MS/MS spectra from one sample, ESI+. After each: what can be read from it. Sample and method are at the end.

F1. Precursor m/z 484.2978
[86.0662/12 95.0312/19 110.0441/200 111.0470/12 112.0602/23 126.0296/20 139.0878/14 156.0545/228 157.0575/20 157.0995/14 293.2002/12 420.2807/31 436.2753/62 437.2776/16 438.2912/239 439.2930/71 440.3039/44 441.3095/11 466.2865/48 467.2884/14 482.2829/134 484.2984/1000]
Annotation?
Losses from the precursor: H2O to 466.2865, CH2O2 to 438.2912, CH2O2 + H2O to 420.2807. tR 3.2 min.

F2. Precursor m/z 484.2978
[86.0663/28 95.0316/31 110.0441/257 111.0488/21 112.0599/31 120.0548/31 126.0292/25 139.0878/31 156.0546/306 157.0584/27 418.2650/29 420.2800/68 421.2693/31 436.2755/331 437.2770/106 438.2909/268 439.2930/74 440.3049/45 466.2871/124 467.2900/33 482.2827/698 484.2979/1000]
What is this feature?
Losses from the precursor: H2O to 466.2871, CH2O2 to 438.2909. tR 3.2 min.

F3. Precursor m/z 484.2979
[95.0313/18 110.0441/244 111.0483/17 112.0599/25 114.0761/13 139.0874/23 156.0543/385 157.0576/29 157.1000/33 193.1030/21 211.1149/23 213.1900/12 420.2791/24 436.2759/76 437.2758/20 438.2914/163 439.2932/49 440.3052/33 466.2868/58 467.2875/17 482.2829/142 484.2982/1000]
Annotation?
Losses from the precursor: H2O to 466.2868, CH2O2 to 438.2914. Fragments with one fitting formula: 139.0874 C7H11N2O+. tR 3.3 min.

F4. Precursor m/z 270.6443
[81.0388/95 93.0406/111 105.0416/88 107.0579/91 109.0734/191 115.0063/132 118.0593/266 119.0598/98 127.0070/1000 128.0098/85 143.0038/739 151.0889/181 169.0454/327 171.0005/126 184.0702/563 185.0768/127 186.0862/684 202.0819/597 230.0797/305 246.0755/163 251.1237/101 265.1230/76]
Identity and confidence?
No annotation. tR 3.4 min.

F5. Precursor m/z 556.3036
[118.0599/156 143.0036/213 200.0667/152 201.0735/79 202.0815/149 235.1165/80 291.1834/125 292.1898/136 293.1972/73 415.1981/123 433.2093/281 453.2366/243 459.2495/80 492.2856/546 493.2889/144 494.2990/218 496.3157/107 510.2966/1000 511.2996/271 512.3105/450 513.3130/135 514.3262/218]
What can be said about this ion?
Losses from the precursor: CO2 to 512.3105, CH2O2 to 510.2966, CH2O2 + H2O to 492.2856. tR 3.5 min.

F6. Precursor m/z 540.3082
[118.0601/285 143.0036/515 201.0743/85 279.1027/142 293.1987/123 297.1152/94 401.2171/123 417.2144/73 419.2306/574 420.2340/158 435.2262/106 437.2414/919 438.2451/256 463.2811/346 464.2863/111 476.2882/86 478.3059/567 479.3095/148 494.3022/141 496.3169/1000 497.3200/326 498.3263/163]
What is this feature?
Losses from the precursor: CO2 to 496.3169, CH2O2 to 494.3022. tR 3.7 min.

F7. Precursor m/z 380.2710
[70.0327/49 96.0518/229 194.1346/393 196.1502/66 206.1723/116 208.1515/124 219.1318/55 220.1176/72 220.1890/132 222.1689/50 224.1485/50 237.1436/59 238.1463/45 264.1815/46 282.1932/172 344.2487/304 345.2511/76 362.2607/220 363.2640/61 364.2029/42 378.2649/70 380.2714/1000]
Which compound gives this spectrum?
Losses from the precursor: H2O to 362.2607, 2 H2O to 344.2487. tR 3.7 min.

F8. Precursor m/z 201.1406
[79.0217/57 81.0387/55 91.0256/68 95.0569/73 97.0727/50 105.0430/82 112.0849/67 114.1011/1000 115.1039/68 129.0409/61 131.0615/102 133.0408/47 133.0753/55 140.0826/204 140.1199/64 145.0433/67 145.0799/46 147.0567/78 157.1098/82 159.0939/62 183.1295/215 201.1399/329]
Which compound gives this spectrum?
Losses from the precursor: H2O to 183.1295. tR 3.8 min.

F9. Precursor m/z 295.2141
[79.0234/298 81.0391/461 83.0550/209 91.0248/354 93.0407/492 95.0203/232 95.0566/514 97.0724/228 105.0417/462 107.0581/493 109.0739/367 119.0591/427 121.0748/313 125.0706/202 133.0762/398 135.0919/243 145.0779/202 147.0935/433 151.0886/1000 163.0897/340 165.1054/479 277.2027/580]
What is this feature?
Losses from the precursor: H2O to 277.2027. Fragments with one fitting formula: 135.0919 C8H11N2+, 133.0762 C8H9N2+. tR 3.8 min.

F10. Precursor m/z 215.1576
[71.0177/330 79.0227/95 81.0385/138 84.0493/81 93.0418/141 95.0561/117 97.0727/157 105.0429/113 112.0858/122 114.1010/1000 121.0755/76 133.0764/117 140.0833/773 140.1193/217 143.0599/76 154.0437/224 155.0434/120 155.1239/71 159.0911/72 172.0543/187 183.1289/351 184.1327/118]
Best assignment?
No confident match or formula. tR 3.9 min.

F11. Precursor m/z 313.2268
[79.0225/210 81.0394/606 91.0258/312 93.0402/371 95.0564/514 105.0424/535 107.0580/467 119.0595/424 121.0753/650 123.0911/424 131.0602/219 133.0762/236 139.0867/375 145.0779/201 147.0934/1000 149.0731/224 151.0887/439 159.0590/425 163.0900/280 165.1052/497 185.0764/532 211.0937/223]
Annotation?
Fragments with one fitting formula: 139.0867 C7H11N2O+, 133.0762 C8H9N2+, 131.0602 C8H7N2+, 123.0911 C7H11N2+, 121.0753 C7H9N2+, 119.0595 C7H7N2+. tR 4.0 min.

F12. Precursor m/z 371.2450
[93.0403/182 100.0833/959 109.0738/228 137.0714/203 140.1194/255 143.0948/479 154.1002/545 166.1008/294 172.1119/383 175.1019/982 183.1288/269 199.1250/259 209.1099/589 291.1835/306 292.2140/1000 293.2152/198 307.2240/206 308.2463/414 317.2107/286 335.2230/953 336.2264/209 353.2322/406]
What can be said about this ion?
Losses from the precursor: H2O to 353.2322, 2 H2O to 335.2230. Fragments with one fitting formula: 172.1119 C12H14N+, 137.0714 C7H9N2O+. tR 4.0 min.

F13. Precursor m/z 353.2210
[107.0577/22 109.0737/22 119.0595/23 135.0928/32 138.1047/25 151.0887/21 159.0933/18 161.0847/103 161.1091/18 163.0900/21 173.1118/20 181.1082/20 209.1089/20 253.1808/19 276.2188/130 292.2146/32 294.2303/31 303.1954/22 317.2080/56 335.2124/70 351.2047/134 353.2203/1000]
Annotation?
Best ion formula, uncertain: C20H30N2NaO2+. This scan alone may not settle the call. tR 4.1 min.

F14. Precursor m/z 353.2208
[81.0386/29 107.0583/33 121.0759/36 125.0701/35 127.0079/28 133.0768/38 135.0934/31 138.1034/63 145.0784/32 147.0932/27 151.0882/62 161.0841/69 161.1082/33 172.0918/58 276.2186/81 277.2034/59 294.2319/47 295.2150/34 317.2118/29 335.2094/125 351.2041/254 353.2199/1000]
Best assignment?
Best ion formula, uncertain: C20H30N2NaO2+. This scan alone may not settle the call. tR 4.1 min.
Fragment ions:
m/z 107.0583 C4H8N2Na+
m/z 121.0759 C7H9N2+
m/z 125.0701 C6H9N2O+
m/z 133.0768 C8H9N2+
m/z 161.0841 C10H11NO+•
m/z 161.1082 C10H13N2+
m/z 277.2034 C17H27NO2+•
m/z 295.2150 C18H28N2Na+ (C2H2O2 lost)
m/z 335.2094 C20H28N2NaO+ (H2O lost)
m/z 353.2199 precursor

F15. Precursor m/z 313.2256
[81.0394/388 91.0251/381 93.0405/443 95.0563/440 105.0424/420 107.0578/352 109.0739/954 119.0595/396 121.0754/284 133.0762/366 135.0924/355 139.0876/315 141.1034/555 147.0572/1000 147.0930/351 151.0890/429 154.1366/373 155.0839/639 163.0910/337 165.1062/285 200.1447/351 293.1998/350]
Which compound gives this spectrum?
Fragments with one fitting formula: 133.0762 C8H9N2+, 121.0754 C7H9N2+, 119.0595 C7H7N2+. tR 4.1 min.

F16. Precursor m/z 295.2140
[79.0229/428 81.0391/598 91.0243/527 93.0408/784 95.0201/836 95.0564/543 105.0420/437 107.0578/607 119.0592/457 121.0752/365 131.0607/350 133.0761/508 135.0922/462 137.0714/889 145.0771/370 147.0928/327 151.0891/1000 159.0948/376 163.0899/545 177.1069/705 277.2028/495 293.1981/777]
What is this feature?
Losses from the precursor: H2O to 277.2028. Fragments with one fitting formula: 137.0714 C7H9N2O+, 133.0761 C8H9N2+, 131.0607 C8H7N2+, 121.0752 C7H9N2+. tR 4.2 min.

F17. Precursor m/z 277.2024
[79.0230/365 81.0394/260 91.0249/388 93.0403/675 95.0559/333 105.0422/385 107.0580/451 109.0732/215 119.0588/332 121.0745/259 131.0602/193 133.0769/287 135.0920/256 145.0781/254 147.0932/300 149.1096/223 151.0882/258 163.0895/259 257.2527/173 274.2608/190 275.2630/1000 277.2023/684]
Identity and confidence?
Fragments with one fitting formula: 135.0920 C8H11N2+, 131.0602 C8H7N2+. tR 4.2 min.

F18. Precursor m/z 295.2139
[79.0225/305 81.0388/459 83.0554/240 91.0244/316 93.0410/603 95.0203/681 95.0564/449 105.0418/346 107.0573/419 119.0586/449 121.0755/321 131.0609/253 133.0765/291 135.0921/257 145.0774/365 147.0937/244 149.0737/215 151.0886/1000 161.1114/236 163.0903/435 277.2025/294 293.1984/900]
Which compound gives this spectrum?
Losses from the precursor: H2O to 277.2025. Fragments with one fitting formula: 135.0921 C8H11N2+, 133.0765 C8H9N2+, 121.0755 C7H9N2+. tR 4.2 min.

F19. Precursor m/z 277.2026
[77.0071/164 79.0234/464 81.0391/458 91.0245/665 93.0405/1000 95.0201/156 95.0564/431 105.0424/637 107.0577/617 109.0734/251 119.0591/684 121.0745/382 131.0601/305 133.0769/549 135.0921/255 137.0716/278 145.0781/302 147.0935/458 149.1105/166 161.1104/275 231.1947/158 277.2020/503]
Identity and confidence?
Fragments with one fitting formula: 135.0921 C8H11N2+, 131.0601 C8H7N2+. tR 4.3 min.

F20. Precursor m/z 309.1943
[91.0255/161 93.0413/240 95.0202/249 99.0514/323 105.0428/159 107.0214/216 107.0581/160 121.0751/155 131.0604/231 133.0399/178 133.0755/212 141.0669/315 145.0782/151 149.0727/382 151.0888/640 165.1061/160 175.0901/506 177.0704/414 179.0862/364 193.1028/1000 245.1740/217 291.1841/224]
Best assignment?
Losses from the precursor: H2O to 291.1841. Fragments with one fitting formula: 133.0755 C8H9N2+, 131.0604 C8H7N2+, 121.0751 C7H9N2+. tR 4.3 min.

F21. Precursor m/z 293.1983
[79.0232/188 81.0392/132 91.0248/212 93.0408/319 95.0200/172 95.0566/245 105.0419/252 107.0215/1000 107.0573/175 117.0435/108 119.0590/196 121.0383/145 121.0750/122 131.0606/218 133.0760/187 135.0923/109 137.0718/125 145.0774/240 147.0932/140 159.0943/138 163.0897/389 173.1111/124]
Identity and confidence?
Fragments with one fitting formula: 133.0760 C8H9N2+, 131.0606 C8H7N2+. tR 4.4 min.

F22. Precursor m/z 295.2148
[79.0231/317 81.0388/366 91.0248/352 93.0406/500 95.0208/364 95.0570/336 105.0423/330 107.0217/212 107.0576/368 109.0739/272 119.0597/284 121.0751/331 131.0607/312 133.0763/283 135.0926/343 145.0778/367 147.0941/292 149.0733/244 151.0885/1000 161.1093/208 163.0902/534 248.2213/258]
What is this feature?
Fragments with one fitting formula: 133.0763 C8H9N2+, 131.0607 C8H7N2+, 119.0597 C7H7N2+. tR 4.4 min.

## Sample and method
Species: Clitopilus prunulus
Acquired on: impact HD
Run details: material: mushroom fruiting body tissue; setting: wild collected, mushroom festival, rural; extract: methanol
Study: Mount Pisgah Mushrooms 2019 Samples
Tags: Mushrooms, Mount Pisgah
MassIVE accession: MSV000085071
